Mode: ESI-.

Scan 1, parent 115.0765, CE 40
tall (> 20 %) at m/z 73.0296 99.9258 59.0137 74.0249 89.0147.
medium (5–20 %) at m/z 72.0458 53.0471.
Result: Likely formula C6H12O2 ([M-H]-, ion C6H11O2-). Much of the strong signal is not assigned to this ion. Retention 4.0 min.

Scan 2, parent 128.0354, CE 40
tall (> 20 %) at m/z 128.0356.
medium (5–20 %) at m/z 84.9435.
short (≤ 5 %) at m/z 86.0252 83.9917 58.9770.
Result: Ion formula probably C5H6NO3-. Retention 4.0 min.

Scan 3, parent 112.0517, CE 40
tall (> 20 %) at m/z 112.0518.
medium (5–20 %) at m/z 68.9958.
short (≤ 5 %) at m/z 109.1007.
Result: Ion formula probably C4H6N3O-. This scan alone may not settle the call. Retention 4.0 min.

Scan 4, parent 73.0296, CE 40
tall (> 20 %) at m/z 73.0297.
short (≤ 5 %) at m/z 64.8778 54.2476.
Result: The ion is C3H5O2-. Possibly formed in the source. Retention 4.0 min.

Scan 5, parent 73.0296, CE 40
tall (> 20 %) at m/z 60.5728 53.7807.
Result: The ion is C3H5O2-. Possibly formed in the source. Much of the strong signal is not assigned to this ion. Retention 4.0 min.

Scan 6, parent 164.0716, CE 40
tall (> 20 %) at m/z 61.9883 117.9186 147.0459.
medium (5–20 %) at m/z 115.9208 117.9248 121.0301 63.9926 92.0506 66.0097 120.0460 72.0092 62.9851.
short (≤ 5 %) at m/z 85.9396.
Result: The ion is C9H10NO2-. Much of the strong signal is not assigned to this ion. The spectrum may be mixed. Retention 4.1 min.

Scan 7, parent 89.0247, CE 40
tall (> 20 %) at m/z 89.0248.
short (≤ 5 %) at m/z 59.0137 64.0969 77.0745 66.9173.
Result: Ion formula probably C3H5O3-. Retention 4.1 min.

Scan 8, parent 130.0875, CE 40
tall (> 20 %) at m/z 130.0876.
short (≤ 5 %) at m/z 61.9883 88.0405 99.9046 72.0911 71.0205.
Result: The ion is C6H12NO2-. Retention 4.2 min.

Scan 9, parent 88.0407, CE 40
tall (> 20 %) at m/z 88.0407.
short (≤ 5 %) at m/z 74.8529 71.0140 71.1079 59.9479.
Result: Ion formula probably C3H6NO2-. Retention 4.2 min.

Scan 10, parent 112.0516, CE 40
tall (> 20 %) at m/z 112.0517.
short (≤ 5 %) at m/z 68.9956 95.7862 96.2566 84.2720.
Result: The ion is C4H6N3O-. This scan alone may not settle the call. Retention 4.2 min.

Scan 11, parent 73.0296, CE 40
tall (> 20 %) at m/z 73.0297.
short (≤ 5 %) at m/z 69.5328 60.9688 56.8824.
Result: Ion formula probably C3H5O2-. This scan alone may not settle the call. Retention 4.2 min.

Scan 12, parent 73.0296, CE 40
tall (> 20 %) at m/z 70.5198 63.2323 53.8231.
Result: Ion formula probably C3H5O2-. This scan alone may not settle the call. Much of the strong signal is not assigned to this ion. Retention 4.3 min.

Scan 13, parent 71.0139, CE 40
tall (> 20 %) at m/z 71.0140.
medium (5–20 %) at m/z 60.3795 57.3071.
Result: The ion is C3H3O2-. Possibly formed in the source. Retention 4.3 min.

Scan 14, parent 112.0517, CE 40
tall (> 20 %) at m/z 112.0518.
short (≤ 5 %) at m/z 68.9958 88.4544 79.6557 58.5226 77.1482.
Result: The ion is C4H6N3O-. This scan alone may not settle the call. Retention 4.4 min.

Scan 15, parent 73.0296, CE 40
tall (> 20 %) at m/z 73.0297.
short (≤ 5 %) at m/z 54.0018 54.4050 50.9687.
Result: Ion formula probably C3H5O2-. This scan alone may not settle the call. Retention 4.4 min.

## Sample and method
Source: Mus musculus
Acquired on: Thermo Q Exactive Plus Orbitrap
Sample: genotype: ApoE knockout; material: bone marrow-derived macrophages; treatment: untreated; chromatography: HILIC; XBridge Amide (100 x 4.6mm, 3.5um)
Study: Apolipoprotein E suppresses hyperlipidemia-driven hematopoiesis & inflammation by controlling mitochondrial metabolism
